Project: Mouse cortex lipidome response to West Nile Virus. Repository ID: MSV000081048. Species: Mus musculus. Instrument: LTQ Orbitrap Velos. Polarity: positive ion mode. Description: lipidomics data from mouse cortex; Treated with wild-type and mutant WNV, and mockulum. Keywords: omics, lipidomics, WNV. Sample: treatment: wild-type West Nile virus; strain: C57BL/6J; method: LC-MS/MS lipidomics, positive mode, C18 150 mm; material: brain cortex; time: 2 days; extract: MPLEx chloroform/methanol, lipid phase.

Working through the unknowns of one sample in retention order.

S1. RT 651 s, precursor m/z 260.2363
strong (>30%): 243.209 [C18H27+ (loss of NH3)]
medium (5-30%): 109.065 121.131 149.120 163.014 177.183 187.143 205.030 217.154 233.263
Assignment: Tentative composition C18H30N+. Estimated probability 0.77.

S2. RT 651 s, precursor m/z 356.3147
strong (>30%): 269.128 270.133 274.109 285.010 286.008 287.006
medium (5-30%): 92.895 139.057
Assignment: Tentative composition C21H42NO3+. This scan alone may not settle the call.

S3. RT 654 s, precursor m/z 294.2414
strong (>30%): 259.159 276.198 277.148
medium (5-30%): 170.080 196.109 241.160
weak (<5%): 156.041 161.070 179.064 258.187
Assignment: Tentative composition C18H32NO2+. This scan alone may not settle the call. Some main peaks are unassigned, so the spectrum may be mixed.

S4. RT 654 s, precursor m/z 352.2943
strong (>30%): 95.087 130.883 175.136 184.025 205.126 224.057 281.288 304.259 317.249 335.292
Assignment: Tentative composition C20H38N3O2+. This scan alone may not settle the call.

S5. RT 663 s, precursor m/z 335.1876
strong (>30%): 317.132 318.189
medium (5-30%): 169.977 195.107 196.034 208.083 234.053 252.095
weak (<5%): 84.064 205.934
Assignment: Composition C19H28ClN2O+; not identified further. This scan alone may not settle the call.

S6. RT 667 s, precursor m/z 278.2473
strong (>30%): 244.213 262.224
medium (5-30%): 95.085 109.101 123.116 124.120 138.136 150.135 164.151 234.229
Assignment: Composition C18H32NO+; not identified further. This scan alone may not settle the call. Some main peaks are unassigned, so the spectrum may be mixed.

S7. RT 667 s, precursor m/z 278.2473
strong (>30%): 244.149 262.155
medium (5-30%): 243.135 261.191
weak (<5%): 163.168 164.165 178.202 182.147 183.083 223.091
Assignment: Composition C18H32NO+; not identified further. This scan alone may not settle the call. Some main peaks are unassigned, so the spectrum may be mixed.

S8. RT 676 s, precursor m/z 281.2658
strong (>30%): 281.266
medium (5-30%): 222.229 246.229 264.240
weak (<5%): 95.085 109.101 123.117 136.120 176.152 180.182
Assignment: Composition C18H34NO+; not identified further. What was isolated is the M+1 isotope of that ion.

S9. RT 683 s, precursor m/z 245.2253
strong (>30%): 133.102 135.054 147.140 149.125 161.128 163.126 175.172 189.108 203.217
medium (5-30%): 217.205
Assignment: Composition C18H29+; not identified further. This scan alone may not settle the call. Some main peaks are unassigned, so the spectrum may be mixed.

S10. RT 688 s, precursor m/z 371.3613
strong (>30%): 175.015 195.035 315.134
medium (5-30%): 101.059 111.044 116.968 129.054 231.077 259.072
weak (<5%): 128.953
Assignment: By mass alone: 111.044 C6H7O2+, 101.059 C5H9O2+.

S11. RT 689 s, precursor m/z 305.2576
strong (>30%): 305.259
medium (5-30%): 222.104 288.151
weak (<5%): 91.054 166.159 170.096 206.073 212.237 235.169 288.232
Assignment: Composition C19H33N2O+; not identified further. This scan alone may not settle the call.

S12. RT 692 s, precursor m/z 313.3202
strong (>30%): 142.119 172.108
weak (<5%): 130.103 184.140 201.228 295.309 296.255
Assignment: Composition C19H41N2O+; not identified further. This scan alone may not settle the call.

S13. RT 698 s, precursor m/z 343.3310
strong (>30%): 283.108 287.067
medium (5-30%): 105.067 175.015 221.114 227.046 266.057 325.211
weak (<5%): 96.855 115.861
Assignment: Tentative composition C20H43N2O2+. This scan alone may not settle the call.

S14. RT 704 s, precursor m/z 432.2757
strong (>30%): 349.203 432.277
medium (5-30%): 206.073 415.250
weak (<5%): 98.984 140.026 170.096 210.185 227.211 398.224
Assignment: Neutral losses: NH3 to 415.250. By mass alone: 170.096 C12H12N+. Ranked ion formulas (unconfirmed): C25H39ClN3O+ (84% of fragment height).

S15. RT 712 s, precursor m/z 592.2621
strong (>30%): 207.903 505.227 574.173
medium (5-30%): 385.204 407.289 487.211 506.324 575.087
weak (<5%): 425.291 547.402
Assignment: Composition C28H44NNaO9P+; not identified further. This scan alone may not settle the call. Some main peaks are unassigned, so the spectrum may be mixed.

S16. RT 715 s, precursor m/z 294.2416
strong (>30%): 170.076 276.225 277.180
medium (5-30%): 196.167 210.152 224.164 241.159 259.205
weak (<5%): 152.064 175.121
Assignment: Tentative composition C18H32NO2+. This scan alone may not settle the call. Some main peaks are unassigned, so the spectrum may be mixed.

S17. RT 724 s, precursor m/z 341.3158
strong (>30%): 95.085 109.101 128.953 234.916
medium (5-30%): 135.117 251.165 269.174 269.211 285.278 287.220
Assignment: By mass alone: 135.117 C10H15+, 109.101 C8H13+, 95.085 C7H11+.

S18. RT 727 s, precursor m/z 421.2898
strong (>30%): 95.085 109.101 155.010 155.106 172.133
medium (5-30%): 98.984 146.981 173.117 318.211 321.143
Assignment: By mass alone: 173.117 C9H17O3+, 155.106 C9H15O2+, 109.101 C8H13+, 95.085 C7H11+.

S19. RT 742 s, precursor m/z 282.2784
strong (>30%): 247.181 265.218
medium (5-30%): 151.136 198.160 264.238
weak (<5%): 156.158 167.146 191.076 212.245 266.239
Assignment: Composition C18H36NO+; not identified further. This scan alone may not settle the call. Some main peaks are unassigned, so the spectrum may be mixed.

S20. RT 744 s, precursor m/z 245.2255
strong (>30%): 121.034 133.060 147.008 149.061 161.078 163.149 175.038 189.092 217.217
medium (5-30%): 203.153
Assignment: Composition C18H29+; not identified further. This scan alone may not settle the call. Some main peaks are unassigned, so the spectrum may be mixed.

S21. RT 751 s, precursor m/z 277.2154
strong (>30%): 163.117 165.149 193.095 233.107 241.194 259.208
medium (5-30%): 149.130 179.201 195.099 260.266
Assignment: Tentative composition C18H29O2+. Some main peaks are unassigned, so the spectrum may be mixed.

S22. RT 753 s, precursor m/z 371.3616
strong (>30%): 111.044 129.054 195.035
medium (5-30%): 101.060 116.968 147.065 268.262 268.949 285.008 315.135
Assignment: Tentative composition C22H47N2O2+. Some main peaks are unassigned, so the spectrum may be mixed.

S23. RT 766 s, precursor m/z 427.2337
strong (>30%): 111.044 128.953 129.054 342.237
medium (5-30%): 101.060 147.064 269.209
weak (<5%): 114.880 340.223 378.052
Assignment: By mass alone: 129.054 C6H9O3+, 111.044 C6H7O2+, 101.060 C5H9O2+.

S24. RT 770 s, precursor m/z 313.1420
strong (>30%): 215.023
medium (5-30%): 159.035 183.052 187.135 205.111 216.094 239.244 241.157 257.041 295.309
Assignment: Tentative composition C19H21O4+. This scan alone may not settle the call.

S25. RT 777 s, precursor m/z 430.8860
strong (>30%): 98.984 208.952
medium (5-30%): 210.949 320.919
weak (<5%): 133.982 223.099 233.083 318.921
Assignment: Likely inorganic or metal-containing ion. Estimated probability 0.80.

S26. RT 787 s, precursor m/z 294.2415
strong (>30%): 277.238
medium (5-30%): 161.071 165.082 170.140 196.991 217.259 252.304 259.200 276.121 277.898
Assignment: Composition C18H32NO2+; not identified further. This scan alone may not settle the call.

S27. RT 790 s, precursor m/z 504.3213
strong (>30%): 375.171 [C21H28O4P+ (loss of C8H19N)]
medium (5-30%): 319.108 [C17H20O4P+ (loss of C12H27N)] 431.234 [C25H36O4P+ (loss of C4H11N)]
weak (<5%): 108.044 128.954 184.888 263.042 487.295
Assignment: Likely formula C29H43O4P ([M+NH4]+, ion C29H47NO4P+). Estimated probability 0.74.
Structure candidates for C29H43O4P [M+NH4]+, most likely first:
  CC(C)(C)c1cc2c(c(C(C)(C)C)c1)OP(=O)(O)Oc1c(cc(C(C)(C)C)cc1C(C)(C)C)C2 49%
  none of these 51%

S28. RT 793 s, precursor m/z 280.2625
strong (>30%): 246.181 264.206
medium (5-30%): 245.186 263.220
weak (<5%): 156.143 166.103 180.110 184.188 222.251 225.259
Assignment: Composition C18H34NO+; not identified further. This scan alone may not settle the call. Some main peaks are unassigned, so the spectrum may be mixed.

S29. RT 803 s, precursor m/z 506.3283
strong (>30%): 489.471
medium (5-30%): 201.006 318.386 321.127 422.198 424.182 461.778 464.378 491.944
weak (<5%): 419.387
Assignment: Tentative composition C29H47NO4P+. What was isolated is the M+2 isotope of that ion.

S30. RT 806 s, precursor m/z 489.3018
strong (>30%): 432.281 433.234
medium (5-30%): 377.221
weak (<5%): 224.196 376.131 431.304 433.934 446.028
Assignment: Tentative composition C29H44O4P+. What was isolated is the M+2 isotope of that ion.

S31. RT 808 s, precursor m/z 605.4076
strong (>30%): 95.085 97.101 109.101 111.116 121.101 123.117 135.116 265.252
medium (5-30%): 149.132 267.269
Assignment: By mass alone: 149.132 C11H17+, 135.116 C10H15+, 123.117 C9H15+, 121.101 C9H13+, 111.116 C8H15+, 109.101 C8H13+, 97.101 C7H13+, 95.085 C7H11+. Ranked ion formulas (unconfirmed): C41H53N2O2+ (92% of fragment height).

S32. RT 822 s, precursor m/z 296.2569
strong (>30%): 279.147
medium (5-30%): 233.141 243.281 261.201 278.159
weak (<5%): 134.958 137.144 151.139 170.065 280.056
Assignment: Composition C18H34NO2+; not identified further. This scan alone may not settle the call. Some main peaks are unassigned, so the spectrum may be mixed.

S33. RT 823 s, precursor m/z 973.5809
strong (>30%): 375.171 431.234 [C25H36O4P+]
medium (5-30%): 319.109 [C17H20O4P+]
weak (<5%): 330.193 334.302 342.416 345.091 487.298 531.258 696.957
Assignment: Tentative composition C58H87O8P2+. Estimated probability 0.83.
Structure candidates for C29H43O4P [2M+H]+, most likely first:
  CC(C)(C)c1cc2c(c(C(C)(C)C)c1)OP(=O)(O)Oc1c(cc(C(C)(C)C)cc1C(C)(C)C)C2 30%
  none of these 70%

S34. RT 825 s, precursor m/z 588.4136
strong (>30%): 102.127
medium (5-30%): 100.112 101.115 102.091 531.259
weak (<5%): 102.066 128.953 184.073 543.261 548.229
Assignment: By mass alone: 102.127 C6H16N+, 102.091 C5H12NO+, 100.112 C6H14N+. Ranked ion formulas (unconfirmed): C37H54N3O3+ (47% of fragment height).
